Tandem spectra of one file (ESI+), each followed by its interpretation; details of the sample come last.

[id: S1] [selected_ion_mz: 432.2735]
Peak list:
119.0867 [999] <C9H11+>
135.0795 [360] <C9H11O+>
415.2050 [333]
107.0858 [156] <C8H11+>
69.0361 [75]
60.0836 [63]
147.0675 [50]
91.0567 [47]
171.1299 [43]
129.0552 [42] <C6H9O3+>
103.0571 [42]
83.0549 [34]
105.0743 [34]
71.0500 [31]
103.0406 [17]
89.0638 [15]
43.0209 [11]
ID: Tentative composition C25H38NO5+. Another ion of the same compound would help confirm this. (p = 0.50). Elutes at 6.2 min.

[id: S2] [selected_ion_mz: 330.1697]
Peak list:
133.0658 [999] <C9H9O+>
105.0698 [986] <C8H9+>
107.0496 [665] <C7H7O+>
163.0755 [533] <C10H11O2+>
189.0947 [386]
121.0647 [368] <C8H9O+>
177.0897 [334]
145.0642 [302] <C10H9O+>
131.0489 [281] <C9H7O+>
91.0544 [273] <C7H7+>
79.0549 [212] <C6H7+>
159.0817 [212] <C11H11O+>
147.0824 [196]
330.1728 [174] <C19H24NO4+ (precursor)>
115.0521 [161]
103.0547 [158] <C8H7+>
67.0566 [142]
157.0858 [142] <C8H13O3+>
93.0698 [132] <C7H9+>
83.0901 [131]
210.0645 [122]
277.2239 [120]
69.0703 [119] <C5H9+>
81.0704 [108] <C6H9+>
237.0942 [102]
277.2074 [100]
135.1181 [98] <C10H15+>
77.0381 [94] <C6H5+>
ID: Tentatively c1cc(OCC2CO2)ccc1Cc1ccc(OCC2CO2)cc1 or a related isomer (C19H20O4, [M+NH4]+). Likely class: Benzene and substituted derivatives. (p = 0.55). Elutes at 6.2 min.
Candidates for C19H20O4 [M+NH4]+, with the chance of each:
- c1cc(OCC2CO2)ccc1Cc1ccc(OCC2CO2)cc1 (29%)
- c1ccc(OCC2CO2)c(Cc2ccccc2OCC2CO2)c1 (12%)
- c1ccc(OCC2CO2)c(Cc2ccc(OCC3CO3)cc2)c1 (7%)
- other (52%)

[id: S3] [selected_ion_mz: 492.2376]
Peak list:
492.2370 [999] <C29H34NO6+ (precursor)>
163.0755 [765] <C10H11O2+>
107.0489 [273] <C7H7O+>
133.0650 [209] <C9H9O+>
145.0653 [178] <C10H9O+>
457.1982 [134] <C29H29O5+>
105.0702 [99] <C8H9+>
189.0923 [98] <C12H13O2+>
159.0815 [94] <C11H11O+>
325.1431 [89] <C20H21O4+>
267.1010 [77] <C17H15O3+>
121.0655 [63] <C8H9O+>
295.1384 [60]
249.0916 [60] <C17H13O2+>
221.0916 [59]
177.0895 [59]
171.0835 [57]
339.1631 [55]
265.1228 [53] <C18H17O2+>
147.0839 [47]
475.2184 [45]
307.1366 [45] <C20H19O3+>
77.0394 [42] <C6H5+>
219.1018 [41] <C13H15O3+>
131.0496 [39] <C9H7O+>
239.1012 [38]
251.1078 [37] <C17H15O2+>
131.0877 [33]
ID: Likely formula C29H30O6 ([M+NH4]+, ion C29H34NO6+). (p = 0.94). Elutes at 6.2 min.
Candidates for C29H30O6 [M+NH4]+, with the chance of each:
- c1ccc(OCC2CO2)c(Cc2cccc(Cc3ccccc3OCC3CO3)c2OCC2CO2)c1 (9%)
- CC(c1ccc(OCC2CO2)cc1)(c1ccc(OCC2CO2)cc1)c1ccc(OCC2CO2)cc1 (6%)
- c1cc(OCC2CO2)ccc1Cc1ccc(Cc2ccc(OCC3CO3)cc2)c(OCC2CO2)c1 (4%)
- other (81%)

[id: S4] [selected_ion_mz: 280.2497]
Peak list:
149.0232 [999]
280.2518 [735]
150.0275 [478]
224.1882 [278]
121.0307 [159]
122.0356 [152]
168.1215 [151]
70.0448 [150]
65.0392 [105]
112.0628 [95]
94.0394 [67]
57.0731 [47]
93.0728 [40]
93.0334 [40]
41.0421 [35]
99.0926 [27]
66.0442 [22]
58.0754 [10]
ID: Tentative composition C15H30N5+. Much of the strong signal is not assigned to this ion. Elutes at 6.2 min.

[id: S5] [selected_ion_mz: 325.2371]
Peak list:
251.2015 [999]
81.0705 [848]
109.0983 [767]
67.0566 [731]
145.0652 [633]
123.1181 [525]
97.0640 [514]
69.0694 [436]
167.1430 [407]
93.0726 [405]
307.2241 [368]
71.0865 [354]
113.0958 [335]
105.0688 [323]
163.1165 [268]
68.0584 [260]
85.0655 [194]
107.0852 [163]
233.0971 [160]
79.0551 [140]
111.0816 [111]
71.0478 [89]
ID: By mass alone: 123.1181 C9H15+, 81.0705 C6H9+, 79.0551 C6H7+, 71.0865 C5H11+, 69.0694 C5H9+. No formula scored well. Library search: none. Elutes at 6.2 min.

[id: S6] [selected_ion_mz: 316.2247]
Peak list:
83.0874 [999]
95.0866 [939] <C7H11+>
69.0711 [866] <C5H9+>
316.2233 [789] <C18H31NNaO2+ (precursor)>
133.1008 [782] <C10H13+>
67.0559 [726] <C5H7+>
97.0987 [667]
281.2511 [659]
109.0990 [653]
280.2732 [614]
81.0694 [587] <C6H9+>
245.2284 [569] <C18H29+>
57.0709 [549] <C4H9+>
79.0544 [512] <C6H7+>
121.1011 [458] <C9H13+>
119.0828 [456]
55.0553 [426] <C4H7+>
263.2417 [424]
93.0708 [401] <C7H9+>
281.2377 [351]
105.0702 [349] <C8H9+>
135.1197 [304]
85.1015 [290] <C6H13+>
189.1624 [288]
71.0881 [287]
298.2872 [271]
161.1274 [266]
281.0411 [263]
ID: Ion formula C18H31NNaO2+; adduct and structure open. Another ion of the same compound would help confirm this. (p = 0.95). Elutes at 6.2 min.

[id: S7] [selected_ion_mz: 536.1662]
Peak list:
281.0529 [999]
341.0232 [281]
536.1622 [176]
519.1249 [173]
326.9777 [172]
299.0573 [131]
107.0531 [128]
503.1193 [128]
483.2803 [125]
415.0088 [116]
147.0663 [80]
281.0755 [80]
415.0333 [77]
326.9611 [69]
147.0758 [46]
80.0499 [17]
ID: Likely siloxane background ion. This scan alone may not settle the call. (p = 0.93). Elutes at 6.2 min.

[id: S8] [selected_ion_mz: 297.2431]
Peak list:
279.2355 [999]
81.0709 [927] <C6H9+>
121.0973 [750]
281.0471 [656]
93.0712 [636] <C7H9+>
83.0860 [546] <C6H11+>
95.0873 [542] <C7H11+>
67.0552 [489] <C5H7+>
127.1134 [417] <C8H15O+>
79.0550 [403] <C6H7+>
69.0699 [395] <C5H9+>
91.0558 [393] <C7H7+>
139.0769 [341] <C8H11O2+>
57.0712 [297] <C4H9+>
109.1017 [280] <C8H13+>
77.0403 [272] <C6H5+>
265.0223 [269]
243.2110 [258] <C18H27+>
105.0694 [254] <C8H9+>
55.0547 [243] <C4H7+>
137.1299 [242]
55.0612 [215]
133.0646 [215] <C9H9O+>
107.0841 [214]
163.1130 [211] <C11H15O+>
248.9841 [196]
133.1010 [191] <C10H13+>
123.1191 [184]
ID: Ion formula C18H33O3+; adduct and structure open. (p = 1.00). Elutes at 6.2 min.

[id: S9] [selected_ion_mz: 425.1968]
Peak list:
323.1271 [999] <C20H19O4+>
291.1038 [444] <C19H15O3+>
293.0756 [213]
203.0847 [193] <C16H11+>
248.0808 [185]
292.1103 [151]
277.0886 [122] <C18H13O3+>
263.1070 [119] <C18H15O2+>
425.1930 [114] <C25H29O6+ (precursor)>
231.0790 [112] <C17H11O+>
225.0897 [77] <C15H13O2+>
293.0883 [76]
232.0877 [67]
308.1074 [65]
276.0811 [61]
220.0860 [55]
137.0618 [52]
290.0995 [50]
407.3219 [45]
192.1067 [41]
263.1196 [36]
259.0847 [36]
235.1092 [34]
57.0705 [33]
259.0722 [30]
260.0940 [24]
247.0721 [23]
105.0719 [23]
ID: Likely formula C25H28O6 ([M+H]+, ion C25H29O6+). (p = 0.70). Elutes at 6.2 min.

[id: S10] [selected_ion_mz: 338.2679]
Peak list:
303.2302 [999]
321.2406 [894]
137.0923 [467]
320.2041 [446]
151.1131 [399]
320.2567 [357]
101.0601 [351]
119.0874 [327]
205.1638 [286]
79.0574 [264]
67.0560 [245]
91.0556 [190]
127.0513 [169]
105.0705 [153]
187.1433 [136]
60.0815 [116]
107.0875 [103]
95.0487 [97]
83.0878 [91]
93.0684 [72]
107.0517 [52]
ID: Mass differences fit NH3 to 321.2406, H2O to 320.2567, H2O + NH3 to 303.2302. By mass alone: 151.1131 C10H15O+, 105.0705 C8H9+, 60.0815 C3H10N+. No formula scored well. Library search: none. Elutes at 6.2 min.

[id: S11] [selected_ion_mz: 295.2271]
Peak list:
91.0566 [999]
93.0714 [888] <C7H9+>
79.0552 [839] <C6H7+>
105.0707 [754] <C8H9+>
81.0708 [619] <C6H9+>
107.0860 [543] <C8H11+>
67.0564 [515]
119.0858 [496] <C9H11+>
77.0390 [481] <C6H5+>
217.2027 [447]
95.0857 [398] <C7H11+>
277.2161 [390] <C18H29O2+>
121.1011 [347] <C9H13+>
147.1160 [326] <C11H15+>
109.1008 [316] <C8H13+>
123.1177 [312] <C9H15+>
69.0715 [310] <C5H9+>
129.0715 [304] <C10H9+>
137.0911 [302]
278.2157 [234]
122.1042 [233]
133.0986 [215]
161.1307 [208]
117.0732 [203]
127.0541 [198] <C10H7+>
193.1211 [195] <C12H17O2+>
83.0887 [192]
131.0851 [188] <C10H11+>
ID: Ion formula C18H31O3+; adduct and structure open. (p = 1.00). Elutes at 6.3 min.

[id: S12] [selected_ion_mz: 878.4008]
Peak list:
878.4052 [999] <C40H64NO20+ (precursor)>
155.0714 [334] <C8H11O3+>
241.1076 [288] <C12H17O5+>
431.1942 [147] <C20H31O10+>
327.1389 [136] <C23H19O2+>
861.3807 [117] <C40H61O20+>
413.1858 [117]
69.0364 [102]
345.1613 [66]
603.2602 [65]
517.2263 [60] <C24H37O12+>
499.2403 [59] <C21H39O13+>
327.1584 [48] <C20H23O4+>
121.0660 [44] <C8H9O+>
499.2009 [39] <C20H35O14+>
145.0659 [32] <C10H9O+>
499.2167 [30] <C24H35O11+>
117.0692 [19] <C9H9+>
107.0517 [9]
ID: Tentative composition C40H64NO20+. This scan alone may not settle the call. (p = 0.78). Elutes at 6.3 min.

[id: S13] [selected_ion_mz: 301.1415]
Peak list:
127.0072 [999]
105.0716 [808] <C8H9+>
199.1555 [556]
69.0705 [409] <C5H9+>
119.0852 [322] <C9H11+>
121.1012 [217] <C9H13+>
255.1556 [157]
ID: Tentative composition C16H22NaO4+. This scan alone may not settle the call. (p = 0.88). Elutes at 6.3 min.
Candidates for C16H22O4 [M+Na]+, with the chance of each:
- O=C(O)CC(=O)OC1(C2CC3C=CC2CC3)CCCC1 (12%)
- CC1C2C=CC(C2)C1C1(OC(=O)CC(=O)O)CCCC1 (4%)
- CC1(OC(=O)CC(=O)O)CC2CC1C1C3CCC(C3)C21 (3%)
- other (81%)

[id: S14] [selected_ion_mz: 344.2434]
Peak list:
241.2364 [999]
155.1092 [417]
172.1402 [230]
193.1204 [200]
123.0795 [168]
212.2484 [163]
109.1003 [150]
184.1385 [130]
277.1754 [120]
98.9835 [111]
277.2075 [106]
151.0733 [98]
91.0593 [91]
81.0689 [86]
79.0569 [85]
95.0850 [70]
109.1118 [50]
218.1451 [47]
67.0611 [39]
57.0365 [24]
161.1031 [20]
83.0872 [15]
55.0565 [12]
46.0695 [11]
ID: Tentative composition C18H34NO5+. This scan alone may not settle the call. Elutes at 6.3 min.

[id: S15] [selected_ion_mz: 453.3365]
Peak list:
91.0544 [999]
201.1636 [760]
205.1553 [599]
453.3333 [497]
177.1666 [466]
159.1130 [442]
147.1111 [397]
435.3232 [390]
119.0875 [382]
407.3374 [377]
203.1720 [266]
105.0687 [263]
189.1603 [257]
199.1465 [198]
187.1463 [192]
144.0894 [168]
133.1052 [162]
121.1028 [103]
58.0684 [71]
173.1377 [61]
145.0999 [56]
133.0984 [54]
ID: Ion formula C30H45O3+; adduct and structure open. May be an in-source fragment. Elutes at 6.3 min.

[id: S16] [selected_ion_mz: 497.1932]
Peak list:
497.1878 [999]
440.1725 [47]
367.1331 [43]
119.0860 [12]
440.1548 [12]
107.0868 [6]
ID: By mass alone: 119.0860 C9H11+, 107.0868 C8H11+. Ranked ion formulas (unconfirmed): C26H29N2O8+ (score 0.13, explains 100%). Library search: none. Elutes at 6.3 min.

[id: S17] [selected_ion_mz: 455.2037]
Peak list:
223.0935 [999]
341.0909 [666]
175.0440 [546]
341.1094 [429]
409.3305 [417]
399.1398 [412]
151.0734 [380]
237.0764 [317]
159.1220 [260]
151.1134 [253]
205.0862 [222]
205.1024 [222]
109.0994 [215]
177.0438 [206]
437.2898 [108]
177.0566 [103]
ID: Tentative composition C26H31O7+. This scan alone may not settle the call. Elutes at 6.3 min.

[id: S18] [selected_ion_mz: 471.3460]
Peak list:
205.1616 [999]
201.1637 [708] <C15H21+>
407.3294 [612] <C29H43O+>
425.3412 [611] <C29H45O2+>
207.1736 [393] <C14H23O+>
189.1661 [355]
145.1038 [339]
435.3316 [318]
219.1020 [316] <C13H15O3+>
471.3474 [281] <C30H47O4+ (precursor)>
177.1636 [273] <C13H21+>
453.3365 [242] <C30H45O3+>
203.1877 [217]
175.1424 [202]
135.1202 [194]
173.1331 [170] <C13H17+>
407.3467 [168]
453.3081 [162]
121.1012 [159] <C9H13+>
397.1292 [152]
147.1177 [148] <C11H15+>
187.1481 [145] <C14H19+>
247.1723 [143] <C16H23O2+>
175.1087 [141]
133.1074 [141]
163.1101 [136]
95.0875 [133]
185.1340 [124] <C14H17+>
ID: Ion formula C30H47O4+; adduct and structure open. Likely class: Prenol lipids. (p = 1.00). Elutes at 6.3 min.
Candidates, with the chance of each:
- euscaphic acid, CC1CCC2(C(=O)O)CCC3(C)C(=CCC4C5(C)CC(O)C(O)C(C)(C)C5CCC43C)C2C1(C)O as [M+H-H2O]+ (30%)
- Goreishic acid I, CC1=C2C3=CCC4C5(C)CC(O)C(O)C(C)(C)C5CCC4(C)C3(C)CCC2(C(=O)O)CCC1C as [M+H]+ (4%)
- 3-Oxopomolic acid, CC1CCC2(C(=O)O)CCC3(C)C(=CCC4C5(C)CCC(=O)C(C)(C)C5CCC43C)C2C1(C)O as [M+H]+ (3%)
- other (63%)

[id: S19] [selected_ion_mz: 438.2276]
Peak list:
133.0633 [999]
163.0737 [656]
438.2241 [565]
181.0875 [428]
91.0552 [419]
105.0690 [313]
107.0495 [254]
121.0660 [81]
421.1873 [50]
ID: Tentative composition C26H32NO5+. Elutes at 6.3 min.

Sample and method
Source given for the study: unidentified soil organisms
MS platform: TripleTOF 5600
This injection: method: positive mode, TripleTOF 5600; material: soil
Title: Nitrogen deposition soil samples
